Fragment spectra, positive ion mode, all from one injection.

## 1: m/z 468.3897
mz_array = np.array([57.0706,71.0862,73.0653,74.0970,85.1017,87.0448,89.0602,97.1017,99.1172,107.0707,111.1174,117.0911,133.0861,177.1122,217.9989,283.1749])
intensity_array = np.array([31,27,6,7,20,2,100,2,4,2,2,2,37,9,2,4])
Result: [M+NH4]+ of C24H50O7; a weak lead is Hexaethylene glycol monododecyl ether, CCCCCCCCCCCCOCCOCCOCCOCCOCCOCCO or something close to it. Class: Organooxygen compounds. Estimated probability 0.57. Elutes at 10.5 min.
Fragment ions: 85.1017: C6H13+; 73.0653: C4H9O+; 71.0862: C5H11+; 57.0706: C4H9+
Possible structures for C24H50O7 [M+NH4]+ (probability): 57% Hexaethylene glycol monododecyl ether, CCCCCCCCCCCCOCCOCCOCCOCCOCCOCCO; 43% none of these

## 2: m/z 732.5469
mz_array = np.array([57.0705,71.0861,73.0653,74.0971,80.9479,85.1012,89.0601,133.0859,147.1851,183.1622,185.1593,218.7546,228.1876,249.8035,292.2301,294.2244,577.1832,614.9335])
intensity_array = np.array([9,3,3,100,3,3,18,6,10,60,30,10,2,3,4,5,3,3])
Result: Tentative composition C36H78NO13+. Estimated probability 0.78. Elutes at 10.4 min.
Fragment ions: 133.0859: C6H13O3+; 89.0601: C4H9O2+; 57.0705: C4H9+

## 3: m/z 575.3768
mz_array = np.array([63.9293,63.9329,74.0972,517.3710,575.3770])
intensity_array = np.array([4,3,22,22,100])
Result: Ion formula C28H56NaO10+; adduct and structure open. Another ion of the same compound would help confirm this. Elutes at 10.4 min.

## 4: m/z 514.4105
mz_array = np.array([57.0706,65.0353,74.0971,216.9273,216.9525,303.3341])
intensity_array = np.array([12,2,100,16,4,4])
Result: Formula candidates: C29H56NO6+ (score 0.43, explains 37%). Small ions: 74.0971 C4H12N+. Elutes at 10.3 min.

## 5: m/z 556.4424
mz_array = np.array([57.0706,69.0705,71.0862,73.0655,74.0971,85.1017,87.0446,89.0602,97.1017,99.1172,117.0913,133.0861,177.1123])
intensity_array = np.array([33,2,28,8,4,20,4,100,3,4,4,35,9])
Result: Likely Octaethylene glycol monododecyl ether, CCCCCCCCCCCCOCCOCCOCCOCCOCCOCCOCCOCCO or a close isomer (C28H58O9, [M+NH4]+). Class: Organooxygen compounds. Estimated probability 0.74. Elutes at 10.4 min.
Fragment ions: 177.1123: C8H17O4+; 133.0861: C6H13O3+; 89.0602: C4H9O2+; 87.0446: C4H7O2+; 85.1017: C6H13+; 73.0655: C4H9O+; 71.0862: C5H11+; 57.0706: C4H9+
Possible structures for C28H58O9 [M+NH4]+ (probability): 74% Octaethylene glycol monododecyl ether, CCCCCCCCCCCCOCCOCCOCCOCCOCCOCCOCCOCCO; 26% none of these

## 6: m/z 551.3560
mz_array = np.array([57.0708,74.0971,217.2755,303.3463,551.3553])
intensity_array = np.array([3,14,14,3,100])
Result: Tentative composition C29H52NaO8+. Another ion of the same compound would help confirm this. Elutes at 10.3 min.

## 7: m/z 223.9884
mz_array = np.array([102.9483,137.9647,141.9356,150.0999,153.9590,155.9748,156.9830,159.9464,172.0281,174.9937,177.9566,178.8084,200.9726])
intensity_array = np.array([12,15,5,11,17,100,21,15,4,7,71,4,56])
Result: Reads as inorganic or metal-containing ion. Estimated probability 0.80. Elutes at 10.3 min.

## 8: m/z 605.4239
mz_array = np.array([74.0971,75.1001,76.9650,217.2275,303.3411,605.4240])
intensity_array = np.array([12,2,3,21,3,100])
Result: Ion formula C30H62NaO10+; adduct and structure open. Another ion of the same compound would help confirm this. Elutes at 10.4 min.

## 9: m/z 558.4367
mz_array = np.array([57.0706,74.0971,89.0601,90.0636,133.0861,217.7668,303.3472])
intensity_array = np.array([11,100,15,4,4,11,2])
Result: Formula candidates: C31H60NO7+ (score 0.54, explains 46%). Assuming C31H60NO7+: fragment formulas: 74.0971 C4H12N+, 57.0706 C4H9+. Elutes at 10.3 min.

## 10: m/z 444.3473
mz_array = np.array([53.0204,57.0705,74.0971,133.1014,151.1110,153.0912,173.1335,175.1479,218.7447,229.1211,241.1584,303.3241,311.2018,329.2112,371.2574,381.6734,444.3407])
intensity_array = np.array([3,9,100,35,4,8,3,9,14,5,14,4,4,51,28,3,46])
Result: Likely formula C28H45NO3 ([M+H]+, ion C28H46NO3+). Estimated probability 0.81. Elutes at 10.5 min.
Fragment ions: 175.1479: C13H19+; 153.0912: C9H13O2+; 133.1014: C10H13+; 74.0971: C4H12N+; 57.0705: C4H9+
Possible structures for C28H45NO3 [M+H]+ (probability): 15% CC(C)CNC(=O)CCC(C)C1CCC2C3C(=O)CC4CC(=O)CCC4(C)C3CCC12C (in silico); 3% CC1CC2NC(=O)C=CC2(C)C2CCC3(C)C(C(C)CCC(=O)OC(C)(C)C)CCC3C12; 82% none of these

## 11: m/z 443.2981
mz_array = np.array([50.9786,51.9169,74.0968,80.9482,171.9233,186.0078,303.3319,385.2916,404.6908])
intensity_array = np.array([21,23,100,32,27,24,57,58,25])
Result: Tentative composition C22H44NaO7+. A better scan would help confirm this. Elutes at 10.5 min.

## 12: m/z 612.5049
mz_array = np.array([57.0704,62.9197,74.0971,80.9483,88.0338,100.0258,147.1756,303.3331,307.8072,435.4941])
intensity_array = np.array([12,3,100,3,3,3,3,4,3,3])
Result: Small ions: 74.0971 C4H12N+, 57.0704 C4H9+. Elutes at 10.5 min.

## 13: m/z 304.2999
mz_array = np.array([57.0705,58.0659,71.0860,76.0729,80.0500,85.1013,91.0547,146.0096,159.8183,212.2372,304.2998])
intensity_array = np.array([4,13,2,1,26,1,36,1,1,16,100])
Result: Likely Benzododecinium, CCCCCCCCCCCC[N+](C)(C)Cc1ccccc1 or a close isomer (C21H38N, [M]+). Estimated probability 0.71. Elutes at 10.4 min.
Fragment ions: 304.2998: C21H38N+ (precursor); 212.2372: C14H30N+ (loss of C7H8); 91.0547: C7H7+; 80.0500: C5H6N+; 71.0860: C5H11+; 58.0659: C3H8N+; 57.0705: C4H9+
Possible structures for C21H38N [M]+ (probability): 71% Benzododecinium, CCCCCCCCCCCC[N+](C)(C)Cc1ccccc1; 6% Cetylpyridinium, CCCCCCCCCCCCCCCC[n+]1ccccc1; 23% none of these

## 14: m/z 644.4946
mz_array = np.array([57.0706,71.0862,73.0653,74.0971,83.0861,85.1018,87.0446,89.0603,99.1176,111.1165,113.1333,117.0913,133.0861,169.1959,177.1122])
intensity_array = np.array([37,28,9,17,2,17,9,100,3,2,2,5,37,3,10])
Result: [M+NH4]+ of C32H66O11; a weak lead is CCCCCCCCCCCCOCCOCCOCCOCCOCCOCCOCCOCCOCCOCCO or something close to it. Class: Organooxygen compounds. Estimated probability 0.53. Elutes at 10.4 min.
Fragment ions: 177.1122: C8H17O4+; 133.0861: C6H13O3+; 117.0913: C6H13O2+; 89.0603: C4H9O2+; 87.0446: C4H7O2+; 85.1018: C6H13+; 73.0653: C4H9O+; 71.0862: C5H11+; 57.0706: C4H9+
Possible structures for C32H66O11 [M+NH4]+ (probability): 53% CCCCCCCCCCCCOCCOCCOCCOCCOCCOCCOCCOCCOCCOCCO; 47% none of these

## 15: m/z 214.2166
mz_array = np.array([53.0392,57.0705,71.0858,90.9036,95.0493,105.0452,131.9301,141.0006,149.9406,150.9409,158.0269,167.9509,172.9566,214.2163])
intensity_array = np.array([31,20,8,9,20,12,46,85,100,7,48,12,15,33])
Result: Tentative composition C13H28NO+. Elutes at 10.3 min.

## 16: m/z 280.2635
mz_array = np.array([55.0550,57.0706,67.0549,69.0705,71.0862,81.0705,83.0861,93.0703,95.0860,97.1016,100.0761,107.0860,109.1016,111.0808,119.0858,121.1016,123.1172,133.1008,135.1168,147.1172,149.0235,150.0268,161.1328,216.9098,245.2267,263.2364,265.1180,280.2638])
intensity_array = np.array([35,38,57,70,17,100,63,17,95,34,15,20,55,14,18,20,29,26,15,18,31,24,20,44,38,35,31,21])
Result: Tentatively the lipid FA 18:2 amide (C18H33NO, [M+H]+). Estimated probability 0.66. Elutes at 10.3 min.
Fragment ions: 280.2638: C18H34NO+ (precursor); 245.2267: C18H29+ (loss of H2O + NH3); 147.1172: C11H15+; 135.1168: C10H15+; 133.1008: C10H13+; 123.1172: C9H15+; 121.1016: C9H13+; 119.0858: C9H11+; 111.0808: C7H11O+; 109.1016: C8H13+; 107.0860: C8H11+; 100.0761: C5H10NO+; 97.1016: C7H13+; 95.0860: C7H11+; 93.0703: C7H9+; 83.0861: C6H11+; 81.0705: C6H9+; 71.0862: C5H11+; 69.0705: C5H9+; 67.0549: C5H7+; 57.0706: C4H9+; 55.0550: C4H7+

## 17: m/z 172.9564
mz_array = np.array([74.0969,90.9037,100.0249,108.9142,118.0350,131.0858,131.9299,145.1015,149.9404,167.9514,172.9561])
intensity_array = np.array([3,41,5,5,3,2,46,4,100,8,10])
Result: Reads as inorganic or metal-containing ion. Estimated probability 0.80. Elutes at 10.2 min.

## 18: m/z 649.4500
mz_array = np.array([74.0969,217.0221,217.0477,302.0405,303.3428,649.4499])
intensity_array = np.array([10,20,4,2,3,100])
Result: Ion formula C32H66NaO11+; adduct and structure open. Another ion of the same compound would help confirm this. Elutes at 10.3 min.

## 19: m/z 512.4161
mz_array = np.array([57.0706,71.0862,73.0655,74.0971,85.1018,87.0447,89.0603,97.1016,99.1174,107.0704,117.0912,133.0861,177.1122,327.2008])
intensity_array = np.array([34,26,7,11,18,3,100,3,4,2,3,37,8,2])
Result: [M+NH4]+ of C26H54O8; a weak lead is Dodecylheptaglycol, CCCCCCCCCCCCOCCOCCOCCOCCOCCOCCOCCO or something close to it. Class: Organooxygen compounds. Estimated probability 0.53. Elutes at 10.5 min.
Fragment ions: 177.1122: C8H17O4+; 133.0861: C6H13O3+; 89.0603: C4H9O2+; 85.1018: C6H13+; 73.0655: C4H9O+; 71.0862: C5H11+; 57.0706: C4H9+
Possible structures for C26H54O8 [M+NH4]+ (probability): 53% Dodecylheptaglycol, CCCCCCCCCCCCOCCOCCOCCOCCOCCOCCOCCO; 47% none of these

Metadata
Source given for the study: environmental samples
Instrument: Q Exactive
Study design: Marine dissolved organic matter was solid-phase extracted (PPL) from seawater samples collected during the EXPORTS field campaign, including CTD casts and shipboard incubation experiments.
Setting: CTD cast seawater
Method: LC-MS/MS positive mode, Q Exactive
Material: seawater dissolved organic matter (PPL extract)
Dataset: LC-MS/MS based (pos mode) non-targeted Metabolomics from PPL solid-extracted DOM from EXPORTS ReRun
